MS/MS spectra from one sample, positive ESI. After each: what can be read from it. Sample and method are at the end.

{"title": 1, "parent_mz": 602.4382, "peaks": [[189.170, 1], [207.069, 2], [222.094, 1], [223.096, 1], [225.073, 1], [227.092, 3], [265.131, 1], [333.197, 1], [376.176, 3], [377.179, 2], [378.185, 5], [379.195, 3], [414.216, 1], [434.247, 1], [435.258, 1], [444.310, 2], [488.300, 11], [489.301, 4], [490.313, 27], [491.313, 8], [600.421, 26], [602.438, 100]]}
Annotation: Best ion formula, uncertain: C34H61NNaO6+. A better scan would help confirm this. Observed at 8.8 min.

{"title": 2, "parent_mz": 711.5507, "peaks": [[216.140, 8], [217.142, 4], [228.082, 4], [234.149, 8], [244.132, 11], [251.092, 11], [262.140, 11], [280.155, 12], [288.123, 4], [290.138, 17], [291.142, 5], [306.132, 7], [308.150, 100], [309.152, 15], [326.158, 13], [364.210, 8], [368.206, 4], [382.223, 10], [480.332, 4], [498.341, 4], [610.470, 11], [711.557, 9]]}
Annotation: Ranked ion formulas (unconfirmed): C40H75N2O8+ (score 0.40, explains 93%). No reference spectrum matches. Observed at 8.8 min.

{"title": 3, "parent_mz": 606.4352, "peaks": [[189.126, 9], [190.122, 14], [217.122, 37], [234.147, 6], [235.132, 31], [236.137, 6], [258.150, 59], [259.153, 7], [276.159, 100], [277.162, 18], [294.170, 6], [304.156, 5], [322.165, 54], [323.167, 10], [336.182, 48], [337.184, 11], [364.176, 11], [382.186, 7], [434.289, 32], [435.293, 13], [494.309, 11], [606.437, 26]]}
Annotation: Best ion formula, uncertain: C35H60NO7+. A better scan would help confirm this. Confidence 0.73. Observed at 8.5 min.
Assigned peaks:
- 190.122 = C12H16NO+
- 217.122 = C14H17O2+
- 235.132 = C14H19O3+
- 258.150 = C16H20NO2+
- 276.159 = C16H22NO3+
- 294.170 = C16H24NO4+
- 322.165 = C17H24NO5+
- 336.182 = C18H26NO5+
- 364.176 = C19H26NO6+
- 382.186 = C19H28NO7+
- 434.289 = C25H40NO5+
- 494.309 = C27H44NO7+
- 606.437 = precursor

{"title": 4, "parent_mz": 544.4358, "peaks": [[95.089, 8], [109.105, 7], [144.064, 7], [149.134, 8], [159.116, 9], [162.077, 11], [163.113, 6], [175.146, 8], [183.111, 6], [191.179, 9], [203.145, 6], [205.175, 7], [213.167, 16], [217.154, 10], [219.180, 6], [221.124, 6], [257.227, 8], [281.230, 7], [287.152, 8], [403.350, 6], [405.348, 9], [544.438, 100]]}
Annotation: Best ion formula, uncertain: C34H58NO4+. Observed at 8.7 min.

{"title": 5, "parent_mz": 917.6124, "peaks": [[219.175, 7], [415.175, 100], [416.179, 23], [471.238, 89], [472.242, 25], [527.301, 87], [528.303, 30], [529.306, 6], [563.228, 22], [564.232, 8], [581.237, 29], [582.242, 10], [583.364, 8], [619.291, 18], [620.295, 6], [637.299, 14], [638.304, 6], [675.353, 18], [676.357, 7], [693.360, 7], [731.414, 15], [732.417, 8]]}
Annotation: Likely CC(C)(C)c1cc(CCC(=O)OCC(CO)(COC(=O)CCc2cc(C(C)(C)C)c(O)c(C(C)(C)C)c2)COC(=O)CCc2cc(C(C)(C)C)c(O)c(C(C)(C)C)c2)cc(C(C)(C)C)c1O (C56H84O10, [M+H]+). Confidence 0.71. Observed at 8.7 min.
Assigned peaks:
- 219.175 = C15H23O+ (*Cc1cc(C(C)(C)C)c(O)c(C(C)(C)C)c1)
- 415.175 = C23H27O7+
- 471.238 = C27H35O7+
- 527.301 = C31H43O7+
- 563.228 = C32H35O9+
- 581.237 = C32H37O10+
- 583.364 = C35H51O7+
- 619.291 = C36H43O9+
- 637.299 = C36H45O10+
- 675.353 = C40H51O9+
- 693.360 = C40H53O10+
- 731.414 = C44H59O9+
Ranked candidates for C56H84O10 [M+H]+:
- CC(C)(C)c1cc(CCC(=O)OCC(CO)(COC(=O)CCc2cc(C(C)(C)C)c(O)c(C(C)(C)C)c2)COC(=O)CCc2cc(C(C)(C)C)c(O)c(C(C)(C)C)c2)cc(C(C)(C)C)c1O (71%)
- not listed (29%)

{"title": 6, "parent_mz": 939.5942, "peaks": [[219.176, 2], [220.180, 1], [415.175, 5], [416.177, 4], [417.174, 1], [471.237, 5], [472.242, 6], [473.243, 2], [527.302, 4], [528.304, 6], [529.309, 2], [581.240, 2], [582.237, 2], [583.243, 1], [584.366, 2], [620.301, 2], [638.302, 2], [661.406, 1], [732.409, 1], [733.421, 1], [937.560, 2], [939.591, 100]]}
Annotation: Best ion formula, uncertain: C56H84NaO10+. Confidence 0.57. Observed at 8.7 min.
Assigned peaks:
- 415.175 = C23H27O7+
- 416.177 = C30H24O2+•
- 472.242 = C25H37NaO7+•
- 473.243 = C32H34NaO2+
- 527.302 = C31H43O7+
- 528.304 = C29H45NaO7+•
- 581.240 = C32H37O10+
- 584.366 = C33H53NaO7+•
- 661.406 = C39H58NaO7+
- 939.591 = precursor
Ranked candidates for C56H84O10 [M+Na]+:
- CC(C)(C)c1cc(CCC(=O)OCC(CO)(COC(=O)CCc2cc(C(C)(C)C)c(O)c(C(C)(C)C)c2)COC(=O)CCc2cc(C(C)(C)C)c(O)c(C(C)(C)C)c2)cc(C(C)(C)C)c1O (38%)
- not listed (62%)

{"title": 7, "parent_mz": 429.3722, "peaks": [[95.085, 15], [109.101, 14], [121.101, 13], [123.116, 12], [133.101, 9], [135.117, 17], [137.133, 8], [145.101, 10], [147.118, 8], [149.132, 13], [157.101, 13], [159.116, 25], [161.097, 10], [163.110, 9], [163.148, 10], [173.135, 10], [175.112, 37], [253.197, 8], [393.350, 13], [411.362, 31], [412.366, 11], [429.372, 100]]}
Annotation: Ion C29H49O2+, likely [M+H]+ of C29H48O2; structure open. Confidence 0.84. Observed at 8.6 min.
Assigned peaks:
- 95.085 = C7H11+
- 109.101 = C8H13+
- 121.101 = C9H13+
- 123.116 = C9H15+
- 133.101 = C10H13+
- 135.117 = C10H15+
- 145.101 = C11H13+
- 147.118 = C11H15+
- 149.132 = C11H17+
- 157.101 = C12H13+
- 159.116 = C12H15+
- 163.148 = C12H19+
- 175.112 = C12H15O+
- 393.350 = C29H45+ (2 H2O lost)
- 411.362 = C29H47O+ (H2O lost)
- 429.372 = precursor
Ranked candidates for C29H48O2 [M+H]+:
- CCC(CCC(C)C1CCC2C3C(=O)C=C4CC(O)CCC4(C)C3CCC12C)C(C)C (16%)
- CCC(CCC(C)C1CCC2C3C(C=O)=C4CC(O)CCC4(C)C3CCC12C)C(C)C (10%)
- Stigmastane-3,6-dione, CCC(CCC(C)C1CCC2C3CC(=O)C4CC(=O)CCC4(C)C3CCC12C)C(C)C (9%)
- CC(=O)C1C=C2CC(O)CCC2(C)C2CCC3(C)C(C(C)CCCC(C)C)CCC3C12 (4%)
- not listed (61%)

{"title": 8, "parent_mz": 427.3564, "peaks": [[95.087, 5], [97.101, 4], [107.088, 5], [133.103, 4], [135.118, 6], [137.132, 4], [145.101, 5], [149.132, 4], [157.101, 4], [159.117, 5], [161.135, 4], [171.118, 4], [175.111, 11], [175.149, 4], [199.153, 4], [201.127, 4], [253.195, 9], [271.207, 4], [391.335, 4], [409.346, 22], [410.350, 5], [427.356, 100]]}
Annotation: Ion C29H47O2+, likely [M+H]+ of C29H46O2; structure open. Likely class: Steroids and steroid derivatives. Confidence 0.78. Observed at 8.5 min.
Assigned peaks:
- 97.101 = C7H13+
- 137.132 = C10H17+
- 145.101 = C11H13+
- 149.132 = C11H17+
- 157.101 = C12H13+
- 159.117 = C12H15+
- 175.111 = C12H15O+
- 201.127 = C14H17O+
- 253.195 = C19H25+
- 271.207 = C19H27O+
- 391.335 = C29H43+ (2 H2O lost)
- 409.346 = C29H45O+ (H2O lost)
- 427.356 = precursor

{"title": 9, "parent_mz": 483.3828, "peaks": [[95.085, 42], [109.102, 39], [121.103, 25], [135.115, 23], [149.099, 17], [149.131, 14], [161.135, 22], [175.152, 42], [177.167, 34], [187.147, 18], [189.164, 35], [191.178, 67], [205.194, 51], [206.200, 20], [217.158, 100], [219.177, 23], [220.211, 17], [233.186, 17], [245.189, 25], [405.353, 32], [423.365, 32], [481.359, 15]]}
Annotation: Composition C32H51O3+; not identified further. A better scan would help confirm this. Observed at 8.5 min.

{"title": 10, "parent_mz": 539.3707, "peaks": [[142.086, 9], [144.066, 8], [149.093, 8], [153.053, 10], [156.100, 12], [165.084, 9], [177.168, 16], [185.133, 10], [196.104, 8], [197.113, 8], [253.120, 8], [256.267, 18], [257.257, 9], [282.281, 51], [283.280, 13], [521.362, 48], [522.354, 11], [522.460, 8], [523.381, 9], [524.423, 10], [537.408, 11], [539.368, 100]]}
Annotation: Best ion formula, uncertain: C32H52NaO5+. Observed at 8.7 min.

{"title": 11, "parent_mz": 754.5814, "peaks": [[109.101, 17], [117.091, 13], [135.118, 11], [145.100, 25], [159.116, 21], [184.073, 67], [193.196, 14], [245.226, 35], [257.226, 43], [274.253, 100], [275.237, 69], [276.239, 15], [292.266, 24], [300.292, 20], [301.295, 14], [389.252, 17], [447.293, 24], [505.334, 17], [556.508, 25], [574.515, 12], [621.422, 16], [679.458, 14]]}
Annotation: Small ions: 145.100 C11H13+, 117.091 C6H13O2+, 109.101 C8H13+. Formula: undetermined. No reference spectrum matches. Observed at 8.5 min.

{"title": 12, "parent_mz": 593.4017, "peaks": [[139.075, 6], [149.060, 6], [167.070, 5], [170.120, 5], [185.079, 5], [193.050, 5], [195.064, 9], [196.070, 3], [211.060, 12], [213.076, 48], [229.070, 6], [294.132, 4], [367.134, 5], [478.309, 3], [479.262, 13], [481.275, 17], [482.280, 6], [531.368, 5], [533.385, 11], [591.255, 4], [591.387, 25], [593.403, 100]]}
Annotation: [M+Na]+ of C32H58O8; best candidate, uncertain: tris(2-ethylhexyl) 2-acetyloxypropane-1,2,3-tricarboxylate, CCCCC(CC)COC(=O)CC(CC(=O)OCC(CC)CCCC)(OC(C)=O)C(=O)OCC(CC)CCCC. Likely class: Carboxylic acids and derivatives. Confidence 0.54. Observed at 8.7 min.
Assigned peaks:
- 139.075 = C8H11O2+
- 149.060 = C9H9O2+
- 167.070 = C9H11O3+
- 185.079 = C7H14NaO4+
- 193.050 = C10H9O4+
- 195.064 = C10H11O4+
- 211.060 = C10H11O5+
- 213.076 = C10H13O5+
- 229.070 = C10H13O6+
- 367.134 = C16H24NaO8+
- 479.262 = C24H40NaO8+
- 481.275 = C24H42NaO8+
- 533.385 = C32H53O6+ (H5NaO2 lost)
- 593.403 = precursor
Ranked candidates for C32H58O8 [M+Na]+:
- tris(2-ethylhexyl) 2-acetyloxypropane-1,2,3-tricarboxylate, CCCCC(CC)COC(=O)CC(CC(=O)OCC(CC)CCCC)(OC(C)=O)C(=O)OCC(CC)CCCC (54%)
- CC(=O)OC(CC(=O)OCCCCCC(C)C)(CC(=O)OCCCCCC(C)C)C(=O)OCCCCCC(C)C (6%)
- not listed (40%)

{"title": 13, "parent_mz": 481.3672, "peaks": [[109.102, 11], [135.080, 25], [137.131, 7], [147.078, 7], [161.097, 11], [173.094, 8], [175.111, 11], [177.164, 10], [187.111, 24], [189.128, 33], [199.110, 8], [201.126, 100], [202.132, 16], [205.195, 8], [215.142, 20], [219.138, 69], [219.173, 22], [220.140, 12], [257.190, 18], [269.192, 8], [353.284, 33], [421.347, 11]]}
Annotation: Best ion formula, uncertain: C32H49O3+. Confidence 0.82. Observed at 8.5 min.
Assigned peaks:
- 109.102 = C8H13+
- 135.080 = C9H11O+
- 161.097 = C11H13O+
- 175.111 = C12H15O+
- 177.164 = C13H21+
- 187.111 = C13H15O+
- 189.128 = C13H17O+
- 201.126 = C14H17O+
- 205.195 = C15H25+
- 215.142 = C15H19O+
- 219.138 = C14H19O2+
- 219.173 = C15H23O+
- 257.190 = C18H25O+
- 353.284 = C25H37O+
- 421.347 = C30H45O+ (C2H4O2 lost)

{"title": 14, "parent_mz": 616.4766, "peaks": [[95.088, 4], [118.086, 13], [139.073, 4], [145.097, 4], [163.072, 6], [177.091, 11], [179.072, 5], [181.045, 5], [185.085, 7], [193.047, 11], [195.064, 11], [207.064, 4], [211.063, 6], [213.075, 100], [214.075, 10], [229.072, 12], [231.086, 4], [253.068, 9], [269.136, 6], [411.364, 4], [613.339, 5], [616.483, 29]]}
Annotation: Likely siloxane background ion. A better scan would help confirm this. Confidence 0.93. Observed at 8.7 min.

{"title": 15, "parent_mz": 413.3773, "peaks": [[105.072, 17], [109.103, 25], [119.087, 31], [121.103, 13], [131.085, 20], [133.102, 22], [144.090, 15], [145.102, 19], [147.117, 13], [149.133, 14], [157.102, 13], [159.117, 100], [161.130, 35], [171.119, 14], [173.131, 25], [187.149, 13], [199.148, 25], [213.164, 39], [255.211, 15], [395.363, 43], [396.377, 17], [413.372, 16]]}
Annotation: Composition C29H49O+; not identified further. A better scan would help confirm this. Observed at 8.5 min.

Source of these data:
Organism: Atta texana
Mass spectrometer: maXis
Run details: extract: dichloromethane-methanol (2:1); method: C18 reversed phase LC, maXis Q-TOF, ESI positive; setting: fungus garden layer B; material: fungus garden
Data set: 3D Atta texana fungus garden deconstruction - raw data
Tags: Atta texana, Fungus-growing Atta texana
